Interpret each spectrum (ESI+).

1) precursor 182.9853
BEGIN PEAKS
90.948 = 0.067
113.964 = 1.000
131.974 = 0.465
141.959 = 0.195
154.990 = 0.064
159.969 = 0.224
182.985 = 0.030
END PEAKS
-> Reads as inorganic or metal-containing ion. RT 401 s.

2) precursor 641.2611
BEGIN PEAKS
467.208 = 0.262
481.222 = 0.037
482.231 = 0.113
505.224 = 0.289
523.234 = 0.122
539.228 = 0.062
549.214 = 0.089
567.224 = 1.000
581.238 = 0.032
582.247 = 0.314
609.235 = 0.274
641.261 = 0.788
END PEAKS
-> Ion C35H37N4O8+, likely [M+H]+ of C35H36N4O8; structure open. This scan alone may not settle the call. RT 398 s.
Peak formulas, by exact mass: 539.228 C31H31N4O5+; 549.214 C32H29N4O5+; 567.224 C32H31N4O6+; 609.235 C34H33N4O7+; 641.261 C35H37N4O8+ precursor

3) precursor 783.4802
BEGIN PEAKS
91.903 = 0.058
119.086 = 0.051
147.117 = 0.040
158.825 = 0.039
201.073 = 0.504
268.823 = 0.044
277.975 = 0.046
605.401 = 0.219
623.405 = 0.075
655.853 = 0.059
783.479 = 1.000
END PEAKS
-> [M+Na]+ of C47H68O8; a weak lead is COC1C(OC(C=CC(C)=CC=CC(C)=CC=CC(C)=CC=CC=C(C)C=CC=C(C)C=CC2=C(C)CC(O)CC2(C)C)C(C)(C)O)OC(CO)C(O)C1O or something close to it. RT 402 s.
Peak formulas, by exact mass: 119.086 C9H11+; 147.117 C11H15+; 201.073 C7H14NaO5+; 605.401 C33H58NaO8+; 623.405 C40H56NaO4+; 783.479 C47H68NaO8+ precursor

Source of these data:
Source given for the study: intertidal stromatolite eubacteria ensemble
Acquired on: Q Exactive
Preparation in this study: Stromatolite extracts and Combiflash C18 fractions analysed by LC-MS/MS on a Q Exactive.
Sample: setting: intertidal pool
Study: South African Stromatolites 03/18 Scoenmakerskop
